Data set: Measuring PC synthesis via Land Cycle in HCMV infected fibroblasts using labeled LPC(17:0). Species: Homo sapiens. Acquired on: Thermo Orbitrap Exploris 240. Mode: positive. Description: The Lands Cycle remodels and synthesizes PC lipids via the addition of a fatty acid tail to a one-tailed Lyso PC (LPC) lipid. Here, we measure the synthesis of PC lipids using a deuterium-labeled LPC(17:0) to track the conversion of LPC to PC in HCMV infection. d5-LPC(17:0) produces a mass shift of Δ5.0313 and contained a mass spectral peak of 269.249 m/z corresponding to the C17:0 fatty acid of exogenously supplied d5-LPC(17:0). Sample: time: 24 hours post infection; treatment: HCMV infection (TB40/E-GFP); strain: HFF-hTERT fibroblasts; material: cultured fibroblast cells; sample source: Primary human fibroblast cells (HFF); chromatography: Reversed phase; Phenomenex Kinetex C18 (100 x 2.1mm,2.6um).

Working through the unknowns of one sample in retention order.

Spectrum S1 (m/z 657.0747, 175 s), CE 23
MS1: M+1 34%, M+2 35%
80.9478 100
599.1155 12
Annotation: Likely inorganic or metal-containing ion.

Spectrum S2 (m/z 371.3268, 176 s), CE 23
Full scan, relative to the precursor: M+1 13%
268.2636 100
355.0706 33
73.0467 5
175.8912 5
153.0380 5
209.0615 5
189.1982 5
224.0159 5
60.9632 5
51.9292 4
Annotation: Tentative composition C21H43N2O3+.
Fragment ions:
- m/z 268.2636 C17H34NO+

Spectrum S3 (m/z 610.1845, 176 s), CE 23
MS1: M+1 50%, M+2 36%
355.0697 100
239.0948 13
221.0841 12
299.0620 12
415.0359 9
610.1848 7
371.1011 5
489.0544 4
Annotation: Likely siloxane background ion.

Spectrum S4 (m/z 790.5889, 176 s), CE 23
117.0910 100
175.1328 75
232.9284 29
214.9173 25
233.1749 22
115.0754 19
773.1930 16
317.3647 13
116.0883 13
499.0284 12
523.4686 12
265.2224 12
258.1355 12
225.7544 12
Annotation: [M+NH4]+ of C39H80O14; best candidate, uncertain: CC(O)COC(C)COC(C)COC(C)COC(C)COC(C)COC(C)COC(C)COC(C)COC(C)COC(C)COC(C)COC(C)CO. The spectrum may be mixed.
Ranked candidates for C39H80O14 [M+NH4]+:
- CC(O)COC(C)COC(C)COC(C)COC(C)COC(C)COC(C)COC(C)COC(C)COC(C)COC(C)COC(C)COC(C)CO: 0.65
- something else: 0.35
Fragment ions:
- m/z 233.1749 C12H25O4+
- m/z 175.1328 C9H19O3+
- m/z 117.0910 C6H13O2+
- m/z 115.0754 C6H11O2+

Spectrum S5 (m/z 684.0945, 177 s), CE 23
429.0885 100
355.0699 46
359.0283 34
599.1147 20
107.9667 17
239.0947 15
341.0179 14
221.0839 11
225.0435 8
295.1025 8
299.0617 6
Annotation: Likely siloxane background ion. The spectrum may be mixed.

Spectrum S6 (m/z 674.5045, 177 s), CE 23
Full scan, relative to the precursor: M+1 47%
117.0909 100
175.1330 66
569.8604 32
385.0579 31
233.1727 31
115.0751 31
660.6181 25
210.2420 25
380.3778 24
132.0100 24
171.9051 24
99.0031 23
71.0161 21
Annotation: Tentative composition C33H72NO12+. This scan alone may not settle the call.

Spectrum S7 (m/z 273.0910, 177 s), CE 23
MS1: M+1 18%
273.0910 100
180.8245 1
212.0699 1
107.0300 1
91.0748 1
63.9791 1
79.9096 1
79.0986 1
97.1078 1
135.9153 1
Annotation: Tentative composition C19H13O2+. This scan alone may not settle the call.

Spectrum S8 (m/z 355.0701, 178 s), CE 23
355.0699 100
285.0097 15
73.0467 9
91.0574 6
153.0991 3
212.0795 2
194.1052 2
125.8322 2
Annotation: Likely siloxane background ion.

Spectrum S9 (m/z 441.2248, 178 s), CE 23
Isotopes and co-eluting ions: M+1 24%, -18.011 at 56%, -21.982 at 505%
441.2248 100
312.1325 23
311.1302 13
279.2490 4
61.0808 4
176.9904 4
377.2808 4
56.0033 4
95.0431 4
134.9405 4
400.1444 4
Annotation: Tentative composition C24H34NaO6+.

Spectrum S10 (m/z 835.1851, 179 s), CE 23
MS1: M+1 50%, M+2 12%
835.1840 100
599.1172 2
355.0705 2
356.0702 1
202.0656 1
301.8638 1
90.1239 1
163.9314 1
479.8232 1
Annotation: Tentative composition C42H36NaO17+. Another ion of the same compound would help confirm this.

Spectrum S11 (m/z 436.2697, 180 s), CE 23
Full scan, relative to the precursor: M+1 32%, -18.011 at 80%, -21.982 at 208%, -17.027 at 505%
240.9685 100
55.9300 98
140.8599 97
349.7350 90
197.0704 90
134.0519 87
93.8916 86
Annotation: Tentative composition C24H38NO6+. Another ion of the same compound would help confirm this. Some main peaks are unassigned, so the spectrum may be mixed.

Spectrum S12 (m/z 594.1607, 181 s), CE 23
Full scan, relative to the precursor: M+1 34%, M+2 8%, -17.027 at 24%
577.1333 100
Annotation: Tentative composition C30H28NO12+.
Fragment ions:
- m/z 577.1333 C30H25O12+ (loss of NH3)

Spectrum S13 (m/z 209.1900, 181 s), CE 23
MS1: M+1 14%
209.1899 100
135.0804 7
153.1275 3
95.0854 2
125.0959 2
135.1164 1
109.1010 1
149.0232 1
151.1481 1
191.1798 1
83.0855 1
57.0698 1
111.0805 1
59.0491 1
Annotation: Ion formula C14H25O+; adduct and structure open.
Ranked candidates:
- 2,4,7,9-Tetramethyl-5-decyne-4,7-diol, CC(C)CC(C)(O)C#CC(C)(O)CC(C)C as [M+H-H2O]+: 0.30
- 1,3a,7,7,7a-pentamethyl-3,4,5,6-tetrahydro-1H-inden-2-one, CC1C(=O)CC2(C)CCCC(C)(C)C12C as [M+H]+: 0.06
- 2-hexyl-4,4-dimethylcyclohex-2-en-1-one, CCCCCCC1=CC(C)(C)CCC1=O as [M+H]+: 0.03
- 3-hexyl-5,5-dimethylcyclohex-2-en-1-one, CCCCCCC1=CC(=O)CC(C)(C)C1 as [M+H]+: 0.03
- something else: 0.58
Fragment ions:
- m/z 209.1899 C14H25O+ precursor
- m/z 191.1798 C14H23+ (loss of H2O)
- m/z 153.1275 C10H17O+ (loss of C4H8)
- m/z 151.1481 C11H19+ (loss of C3H6O)
- m/z 135.1164 C10H15+ (loss of C4H10O)
- m/z 125.0959 C8H13O+ (loss of C6H12)
- m/z 111.0805 C7H11O+ (loss of C7H14)
- m/z 109.1010 C8H13+
- m/z 95.0854 C7H11+
- m/z 83.0855 C6H11+
- m/z 59.0491 C3H7O+
- m/z 57.0698 C4H9+

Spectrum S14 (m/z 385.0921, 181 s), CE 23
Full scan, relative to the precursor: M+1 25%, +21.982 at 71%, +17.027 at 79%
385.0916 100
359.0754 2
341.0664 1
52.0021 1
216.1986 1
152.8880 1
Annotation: Tentative composition C20H17O8+.
Ranked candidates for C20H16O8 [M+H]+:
- COc1cc(O)c2c(=O)c3c(OC)cc4c(c3oc2c1OC)C1C=COC1O4: 0.30
- something else: 0.70
Fragment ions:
- m/z 385.0916 C20H17O8+ precursor
- m/z 359.0754 C18H15O8+ (loss of C2H2)
- m/z 341.0664 C18H13O7+ (loss of C2H4O)

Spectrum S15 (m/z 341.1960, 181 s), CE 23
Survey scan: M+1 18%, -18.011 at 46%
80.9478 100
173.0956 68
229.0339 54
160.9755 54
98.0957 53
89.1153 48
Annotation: Tentative composition C18H29O6+. Another ion of the same compound would help confirm this. Some main peaks are unassigned, so the spectrum may be mixed.

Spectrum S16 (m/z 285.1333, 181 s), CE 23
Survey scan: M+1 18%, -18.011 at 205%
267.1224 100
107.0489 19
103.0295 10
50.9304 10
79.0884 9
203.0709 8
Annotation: Tentative composition C14H21O6+.
Fragment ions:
- m/z 267.1224 C14H19O5+ (loss of H2O)
- m/z 203.0709 C12H11O3+ (loss of C2H10O3)
- m/z 107.0489 C7H7O+

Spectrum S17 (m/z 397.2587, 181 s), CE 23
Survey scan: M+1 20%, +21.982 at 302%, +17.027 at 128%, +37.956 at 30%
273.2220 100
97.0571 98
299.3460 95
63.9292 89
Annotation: Tentative composition C22H37O6+.

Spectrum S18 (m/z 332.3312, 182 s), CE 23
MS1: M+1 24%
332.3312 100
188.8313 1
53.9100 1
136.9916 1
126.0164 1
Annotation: Tentative composition C23H42N+.

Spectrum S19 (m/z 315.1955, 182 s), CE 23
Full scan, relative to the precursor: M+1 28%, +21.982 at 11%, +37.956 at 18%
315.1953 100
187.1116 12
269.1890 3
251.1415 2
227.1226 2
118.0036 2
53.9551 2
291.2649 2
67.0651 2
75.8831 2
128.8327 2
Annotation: [M+H]+ of C20H26O3; best candidate, uncertain: CC(C)c1ccc2c(c1)C(=O)CC1C(C)(C(=O)O)CCCC21C. Likely class: Prenol lipids.
Ranked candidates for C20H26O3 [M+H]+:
- CC(C)c1ccc2c(c1)C(=O)CC1C(C)(C(=O)O)CCCC21C: 0.57
- CCc1c(C)ccc2c1C(=O)CC1C(C)(C(=O)O)CCCC21C: 0.05
- something else: 0.38
Fragment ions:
- m/z 315.1953 C20H27O3+ precursor
- m/z 269.1890 C19H25O+ (loss of CH2O2)
- m/z 187.1116 C13H15O+

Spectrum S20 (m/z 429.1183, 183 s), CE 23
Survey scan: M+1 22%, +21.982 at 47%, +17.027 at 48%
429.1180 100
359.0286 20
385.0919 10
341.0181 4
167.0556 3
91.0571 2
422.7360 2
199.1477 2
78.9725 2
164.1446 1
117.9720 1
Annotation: Likely siloxane background ion.

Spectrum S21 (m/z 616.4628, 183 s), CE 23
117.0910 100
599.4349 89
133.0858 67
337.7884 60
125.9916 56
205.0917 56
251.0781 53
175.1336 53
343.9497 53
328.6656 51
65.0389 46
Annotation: Likely PPG (10), CC(O)COC(C)COC(C)COC(C)COC(C)COC(C)COC(C)COC(C)COC(C)COC(C)CO or a close isomer (C30H62O11, [M+NH4]+). This scan alone may not settle the call. The spectrum may be mixed.
Ranked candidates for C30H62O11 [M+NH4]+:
- PPG (10), CC(O)COC(C)COC(C)COC(C)COC(C)COC(C)COC(C)COC(C)COC(C)COC(C)CO: 0.43
- CC(O)COC(C)COC(C)COC(C)COC(C)COCC(C)OCC(C)OCC(C)OCC(C)OCC(C)O: 0.09
- something else: 0.48
Fragment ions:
- m/z 599.4349 C30H63O11+ (loss of NH3)
- m/z 175.1336 C9H19O3+
- m/z 133.0858 C6H13O3+
- m/z 117.0910 C6H13O2+
- m/z 65.0389 C5H5+

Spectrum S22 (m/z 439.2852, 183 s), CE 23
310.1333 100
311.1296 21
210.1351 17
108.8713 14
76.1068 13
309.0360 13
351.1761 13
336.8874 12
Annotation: Formula candidates: C29H35N4+ 0.13.

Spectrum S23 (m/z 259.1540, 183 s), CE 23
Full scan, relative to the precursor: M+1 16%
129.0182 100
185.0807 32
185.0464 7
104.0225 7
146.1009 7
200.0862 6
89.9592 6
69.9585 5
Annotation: Likely formula C13H22O5 ([M+H]+, ion C13H23O5+). This scan alone may not settle the call.
Ranked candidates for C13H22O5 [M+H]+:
- dibutyl 3-oxopentanedioate, CCCCOC(=O)CC(=O)CC(=O)OCCCC: 0.07
- dibutyl 2-acetylpropanedioate, CCCCOC(=O)C(C(C)=O)C(=O)OCCCC: 0.04
- something else: 0.89
Fragment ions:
- m/z 185.0807 C9H13O4+ (loss of C4H10O)
- m/z 129.0182 C5H5O4+

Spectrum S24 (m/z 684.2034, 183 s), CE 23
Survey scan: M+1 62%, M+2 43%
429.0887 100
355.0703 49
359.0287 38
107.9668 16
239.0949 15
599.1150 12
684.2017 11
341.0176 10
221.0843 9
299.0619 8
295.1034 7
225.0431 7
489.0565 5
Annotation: Likely siloxane background ion.

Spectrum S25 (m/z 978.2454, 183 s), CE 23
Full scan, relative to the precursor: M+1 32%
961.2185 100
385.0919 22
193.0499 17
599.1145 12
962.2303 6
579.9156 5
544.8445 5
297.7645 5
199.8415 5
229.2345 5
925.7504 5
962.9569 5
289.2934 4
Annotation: Likely O=C1OCCOC(=O)c2ccc(cc2)C(=O)OCCOC(=O)c2ccc(cc2)C(=O)OCCOC(=O)c2ccc(cc2)C(=O)OCCOC(=O)c2ccc(cc2)C(=O)OCCOC(=O)c2ccc1cc2 (C50H40O20, [M+NH4]+).
Ranked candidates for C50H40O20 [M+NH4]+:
- O=C1OCCOC(=O)c2ccc(cc2)C(=O)OCCOC(=O)c2ccc(cc2)C(=O)OCCOC(=O)c2ccc(cc2)C(=O)OCCOC(=O)c2ccc(cc2)C(=O)OCCOC(=O)c2ccc1cc2: 0.78
- something else: 0.22
Fragment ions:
- m/z 961.2185 C50H41O20+ (loss of NH3)
- m/z 385.0919 C20H17O8+
- m/z 193.0499 C10H9O4+

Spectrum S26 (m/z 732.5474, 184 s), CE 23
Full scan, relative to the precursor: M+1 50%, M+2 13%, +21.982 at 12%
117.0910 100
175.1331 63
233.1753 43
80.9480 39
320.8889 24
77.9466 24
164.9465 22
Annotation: [M+NH4]+ of C36H74O13; best candidate, uncertain: PPG (12), CC(O)COC(C)COC(C)COC(C)COC(C)COC(C)COC(C)COC(C)COC(C)COC(C)COC(C)COC(C)CO. Likely class: Organooxygen compounds.
Ranked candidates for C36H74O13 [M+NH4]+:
- PPG (12), CC(O)COC(C)COC(C)COC(C)COC(C)COC(C)COC(C)COC(C)COC(C)COC(C)COC(C)COC(C)CO: 0.59
- something else: 0.41
Fragment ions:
- m/z 233.1753 C12H25O4+
- m/z 175.1331 C9H19O3+
- m/z 117.0910 C6H13O2+

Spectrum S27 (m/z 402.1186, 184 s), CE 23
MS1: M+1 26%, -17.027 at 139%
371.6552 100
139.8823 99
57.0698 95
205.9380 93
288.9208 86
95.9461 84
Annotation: Tentative composition C20H20NO8+. Another ion of the same compound would help confirm this. Some main peaks are unassigned, so the spectrum may be mixed.

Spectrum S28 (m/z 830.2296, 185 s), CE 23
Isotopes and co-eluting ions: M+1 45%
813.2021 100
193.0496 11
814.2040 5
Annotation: [M+NH4]+ of C42H36O17; best candidate, uncertain: O=C1OCCOCCOC(=O)c2ccc(cc2)C(=O)OCCOC(=O)c2ccc(cc2)C(=O)OCCOC(=O)c2ccc(cc2)C(=O)OCCOC(=O)c2ccc1cc2.
Ranked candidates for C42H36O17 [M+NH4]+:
- O=C1OCCOCCOC(=O)c2ccc(cc2)C(=O)OCCOC(=O)c2ccc(cc2)C(=O)OCCOC(=O)c2ccc(cc2)C(=O)OCCOC(=O)c2ccc1cc2: 0.54
- something else: 0.46
Fragment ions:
- m/z 813.2021 C42H37O17+ (loss of NH3)
- m/z 193.0496 C10H9O4+

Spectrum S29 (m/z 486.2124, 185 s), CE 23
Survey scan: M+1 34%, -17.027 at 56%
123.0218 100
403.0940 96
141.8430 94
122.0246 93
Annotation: Tentative composition C26H32NO8+. Another ion of the same compound would help confirm this.
